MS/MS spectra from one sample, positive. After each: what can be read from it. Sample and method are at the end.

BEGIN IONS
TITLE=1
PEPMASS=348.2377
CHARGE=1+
118.086 100 C5H12NO2+
348.241 20 C17H34NO6+ precursor
END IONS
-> Ion formula probably C17H34NO6+. This ion alone may not settle the call. RT 161 s.

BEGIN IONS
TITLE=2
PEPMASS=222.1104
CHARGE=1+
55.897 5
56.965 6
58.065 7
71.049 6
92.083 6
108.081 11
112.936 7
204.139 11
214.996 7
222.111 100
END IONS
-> Ion formula probably C10H17NNaO3+. This ion alone may not settle the call. RT 150 s.

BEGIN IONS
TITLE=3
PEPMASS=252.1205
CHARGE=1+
67.091 6
69.042 5
107.853 6
121.066 6
140.843 7
149.976 7
234.110 100 C11H17NNaO3+ (H2O lost)
235.113 10
237.078 13
END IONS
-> Ion formula probably C11H19NNaO4+. RT 134 s.

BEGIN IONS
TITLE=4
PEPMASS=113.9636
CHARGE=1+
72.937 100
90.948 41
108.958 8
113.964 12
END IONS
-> Reads as iron adduct ion (FeC2H4NO+). RT 157 s.

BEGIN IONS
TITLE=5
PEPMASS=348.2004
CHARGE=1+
86.060 18 C4H8NO+
87.044 18 C4H7O2+
98.060 14 C5H8NO+
149.096 10 C10H13O+
252.161 23
270.170 13 C14H24NO4+ (C2H6O3 lost)
288.180 30 C14H26NO5+ (C2H4O2 lost)
294.170 20 C16H24NO4+ (3 H2O lost)
330.192 9 C16H28NO6+ (H2O lost)
348.201 100 C16H30NO7+ precursor
END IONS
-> Ion formula probably C16H30NO7+. RT 147 s.

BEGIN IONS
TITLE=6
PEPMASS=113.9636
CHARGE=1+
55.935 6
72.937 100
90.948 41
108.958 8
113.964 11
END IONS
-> Likely inorganic or metal-containing ion. RT 126 s.

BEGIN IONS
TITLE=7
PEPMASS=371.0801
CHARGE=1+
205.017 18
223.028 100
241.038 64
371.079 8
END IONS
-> Likely metal adduct ion. RT 154 s.

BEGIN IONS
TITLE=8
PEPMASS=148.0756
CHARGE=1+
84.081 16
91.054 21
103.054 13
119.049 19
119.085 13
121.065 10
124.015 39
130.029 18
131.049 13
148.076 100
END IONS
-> Ion formula probably C9H10NO+. RT 163 s.

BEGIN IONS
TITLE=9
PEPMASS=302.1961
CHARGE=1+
55.055 10 C4H7+
84.081 11 C5H10N+
100.076 14 C5H10NO+
101.060 16 C5H9O2+
112.076 55 C6H10NO+
140.071 46 C7H10NO2+
184.133 16 C10H18NO2+
223.028 10
266.175 27 C15H24NO3+ (2 H2O lost)
302.196 100 C15H28NO5+ precursor
END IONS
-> Likely formula C15H27NO5 ([M+H]+, ion C15H28NO5+). RT 155 s.

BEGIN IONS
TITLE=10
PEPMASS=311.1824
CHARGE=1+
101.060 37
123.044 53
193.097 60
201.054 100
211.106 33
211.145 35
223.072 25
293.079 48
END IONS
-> Small ions: 101.060 C5H9O2+. RT 136 s.

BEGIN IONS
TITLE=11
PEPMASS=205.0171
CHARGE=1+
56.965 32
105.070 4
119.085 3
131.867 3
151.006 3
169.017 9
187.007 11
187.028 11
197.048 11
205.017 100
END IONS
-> Reads as calcium adduct ion (CaC9H9O3+). RT 155 s.

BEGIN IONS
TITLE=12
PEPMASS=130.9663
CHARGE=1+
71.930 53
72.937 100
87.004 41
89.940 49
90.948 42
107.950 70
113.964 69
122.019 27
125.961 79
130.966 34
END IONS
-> Reads as iron adduct ion (FeC2H5NO2+). RT 136 s.

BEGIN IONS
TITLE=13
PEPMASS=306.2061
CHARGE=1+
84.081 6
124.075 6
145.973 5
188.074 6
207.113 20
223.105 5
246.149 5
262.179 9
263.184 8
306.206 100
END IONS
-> Ion formula probably C18H28NO3+. RT 139 s.

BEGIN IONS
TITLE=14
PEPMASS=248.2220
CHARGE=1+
57.070 6 C4H9+
70.065 5 C4H8N+
88.076 11 C4H10NO+
106.086 100 C4H12NO2+
248.222 6 C13H30NO3+ precursor
END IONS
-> Likely formula C13H29NO3 ([M+H]+, ion C13H30NO3+). RT 135 s.

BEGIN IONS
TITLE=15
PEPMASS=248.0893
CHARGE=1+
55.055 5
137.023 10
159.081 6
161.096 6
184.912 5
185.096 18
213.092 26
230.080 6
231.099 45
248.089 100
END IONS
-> Ion formula probably C11H15NNaO4+. This ion alone may not settle the call. RT 152 s.

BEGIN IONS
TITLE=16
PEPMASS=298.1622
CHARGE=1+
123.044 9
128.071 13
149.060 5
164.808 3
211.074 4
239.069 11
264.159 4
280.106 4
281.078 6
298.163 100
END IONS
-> Small ions: 128.071 C6H10NO2+. RT 160 s.

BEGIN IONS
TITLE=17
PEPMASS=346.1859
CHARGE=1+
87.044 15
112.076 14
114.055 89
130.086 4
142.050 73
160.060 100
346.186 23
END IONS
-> Small ions: 160.060 C6H10NO4+, 142.050 C6H8NO3+, 114.055 C5H8NO2+, 112.076 C6H10NO+, 87.044 C4H7O2+. RT 151 s.

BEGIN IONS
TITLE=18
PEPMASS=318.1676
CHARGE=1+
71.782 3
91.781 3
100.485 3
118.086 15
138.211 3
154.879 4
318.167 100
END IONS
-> Ion formula probably C16H25NNaO4+. A better scan would help confirm this. RT 155 s.

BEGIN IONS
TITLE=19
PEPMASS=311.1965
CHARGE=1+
101.060 2 C5H9O2+
111.092 6 C6H11N2+
123.044 9 C7H7O2+
145.064 3 C10H9O+
195.080 2
201.054 15
211.144 13 C11H19N2O2+
223.076 3
293.080 5
311.197 100 C16H27N2O4+ precursor
END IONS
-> Ion formula probably C16H27N2O4+. This ion alone may not settle the call. RT 130 s.

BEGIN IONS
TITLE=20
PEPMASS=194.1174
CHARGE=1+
58.066 15 C3H8N+
84.960 3
107.049 4 C7H7O+ (C4H9NO lost)
135.044 55 C8H7O2+ (C3H9N lost)
188.924 2
194.117 100 C11H16NO2+ precursor
END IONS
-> Tentatively (4-carboxyphenyl)methyl-trimethylazanium, C[N+](C)(C)Cc1ccc(C(=O)O)cc1 (C11H16NO2, [M]+). RT 127 s.
Structure candidates for C11H16NO2 [M]+, most likely first: (4-carboxyphenyl)methyl-trimethylazanium, C[N+](C)(C)Cc1ccc(C(=O)O)cc1, p=0.57 | (3-carboxyphenyl)methyl-trimethylazanium, C[N+](C)(C)Cc1cccc(C(=O)O)c1, p=0.06 | not listed, p=0.37

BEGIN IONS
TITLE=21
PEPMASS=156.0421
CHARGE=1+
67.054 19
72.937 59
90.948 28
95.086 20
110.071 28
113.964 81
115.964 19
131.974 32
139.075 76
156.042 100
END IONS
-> No annotation. RT 127 s.

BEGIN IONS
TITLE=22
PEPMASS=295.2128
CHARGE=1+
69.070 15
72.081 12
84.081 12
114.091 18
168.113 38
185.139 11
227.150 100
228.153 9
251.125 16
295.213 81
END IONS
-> Losses from the precursor: C5H8 to 227.150. Candidate ion formulas, none certain: C15H27N4O2+ (75% of fragment height). If right, neutral C15H26N4O2, [M+H]+. If C15H27N4O2+: assigned ions: 227.150 C10H19N4O2+, 185.139 C8H17N4O+, 168.113 C8H14N3O+, 114.091 C6H12NO+, 84.081 C5H10N+, 72.081 C4H10N+, 69.070 C5H9+. RT 142 s.

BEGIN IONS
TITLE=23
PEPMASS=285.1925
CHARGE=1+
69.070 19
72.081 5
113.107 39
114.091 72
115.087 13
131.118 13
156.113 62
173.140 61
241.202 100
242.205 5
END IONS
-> Losses from the precursor: CO2 to 241.202. Small ions: 173.140 C7H17N4O+, 156.113 C7H14N3O+, 131.118 C6H15N2O+, 115.087 C5H11N2O+, 114.091 C6H12NO+, 113.107 C6H13N2+, 72.081 C4H10N+, 69.070 C5H9+. Candidate ion formulas, none certain: C13H25N4O3+ (89% of fragment height). RT 136 s.

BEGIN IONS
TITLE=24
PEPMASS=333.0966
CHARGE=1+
123.044 45 C7H7O2+
145.065 21 C10H9O+
146.081 17
149.060 100 C9H9O2+
179.070 12 C10H11O3+
187.075 45 C12H11O2+
205.085 26 C12H13O3+
241.086 21 C15H13O3+ (C2H4O4 lost)
279.101 45
297.111 67
END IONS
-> Likely formula C17H16O7 ([M+H]+, ion C17H17O7+). RT 157 s.

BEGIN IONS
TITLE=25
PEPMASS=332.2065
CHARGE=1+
100.076 7 C5H10NO+
101.060 7 C5H9O2+
137.096 14 C9H13O+
172.133 6 C9H18NO2+
236.164 12 C14H22NO2+ (C2H8O4 lost)
272.186 100 C14H26NO4+ (C2H4O2 lost)
273.189 8
332.207 83 C16H30NO6+ precursor
END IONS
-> Likely formula C16H29NO6 ([M+H]+, ion C16H30NO6+). RT 160 s.

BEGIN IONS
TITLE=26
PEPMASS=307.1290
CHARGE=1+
70.066 3 C4H8N+
178.086 7 C10H12NO2+
202.086 2 C12H12NO2+
205.097 4 C11H13N2O2+
230.081 3 C13H12NO3+ (C2H7NO2 lost)
244.097 3 C14H14NO3+ (CH5NO2 lost)
247.108 16 C13H15N2O3+ (C2H4O2 lost)
265.119 15 C13H17N2O4+ (C2H2O lost)
289.118 14 C15H17N2O4+ (H2O lost)
307.128 100 C15H19N2O5+ precursor
END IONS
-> Likely formula C15H18N2O5 ([M+H]+, ion C15H19N2O5+). RT 162 s.

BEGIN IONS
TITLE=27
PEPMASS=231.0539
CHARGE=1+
55.055 8 C4H7+
95.086 10
99.080 7 C6H11O+
213.044 41 C6H15O4P2+ (H2O lost)
231.053 100 C6H17O5P2+ precursor
END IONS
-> Likely [hydroxy(propyl)phosphoryl]oxy-propylphosphinic acid, CCCP(=O)(O)OP(=O)(O)CCC (C6H16O5P2, [M+H]+). RT 161 s.
Structure candidates for C6H16O5P2 [M+H]+, most likely first: [hydroxy(propyl)phosphoryl]oxy-propylphosphinic acid, CCCP(=O)(O)OP(=O)(O)CCC, p=0.70 | not listed, p=0.30

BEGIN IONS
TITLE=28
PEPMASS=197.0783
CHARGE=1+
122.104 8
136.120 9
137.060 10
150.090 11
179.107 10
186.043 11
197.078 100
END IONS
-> Ion formula probably C8H14NaO4+. This ion alone may not settle the call. RT 159 s.

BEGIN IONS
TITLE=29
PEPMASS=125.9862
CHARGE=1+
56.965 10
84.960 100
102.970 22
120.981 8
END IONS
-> Reads as calcium adduct ion (CaC3H4NO2+). RT 132 s.

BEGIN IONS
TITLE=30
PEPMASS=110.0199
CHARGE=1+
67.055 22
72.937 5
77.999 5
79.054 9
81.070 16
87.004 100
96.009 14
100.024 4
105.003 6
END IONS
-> Reads as magnesium adduct ion (MgC2H4N3O+). A better scan would help confirm this. RT 144 s.

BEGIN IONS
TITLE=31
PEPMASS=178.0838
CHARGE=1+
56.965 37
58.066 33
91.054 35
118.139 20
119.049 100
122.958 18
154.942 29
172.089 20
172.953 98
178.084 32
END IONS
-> Ion formula probably C8H13NNaO2+. RT 124 s.

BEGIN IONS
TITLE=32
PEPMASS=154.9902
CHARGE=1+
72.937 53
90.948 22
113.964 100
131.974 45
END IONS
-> Likely inorganic or metal-containing ion. RT 163 s.

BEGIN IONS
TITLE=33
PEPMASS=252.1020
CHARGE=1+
165.066 19
237.078 26 C15H11NO2+•
252.101 100 C16H14NO2+ precursor
END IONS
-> Ion formula probably C16H14NO2+. A better scan would help confirm this. RT 125 s.

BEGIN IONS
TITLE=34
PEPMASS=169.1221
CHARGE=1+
81.070 30 C6H9+ (C4H8O2 lost)
85.065 10 C5H9O+ (C5H8O lost)
109.065 30 C7H9O+ (C3H8O lost)
109.101 9 C8H13+ (C2H4O2 lost)
123.080 16 C8H11O+ (C2H6O lost)
123.117 100 C9H15+ (CH2O2 lost)
125.031 17
134.036 14
151.112 15 C10H15O+ (H2O lost)
169.122 14 C10H17O2+ precursor
END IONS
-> Likely formula C10H16O2 ([M+H]+, ion C10H17O2+). RT 144 s.
Structure candidates for C10H16O2 [M+H]+, most likely first: Chrysanthemic acid, CC(C)=CC1C(C(=O)O)C1(C)C, p=0.09 | CC1COC(=O)C2C(C)CCC12, p=0.07 | not listed, p=0.84

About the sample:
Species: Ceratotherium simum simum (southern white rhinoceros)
Acquired on: Q Exactive
Run details: method: C18 reverse phase, positive ESI, Q Exactive; setting: zoo; material: feces; health: healthy; latitude and longitude as deposited: 32.88 N, 117.23 W; sex: female; extract: methanol-water (1:1)
Data set: SD Zoo - Rhino fecal samples 2019
Keywords: Rhino, fecal
Repository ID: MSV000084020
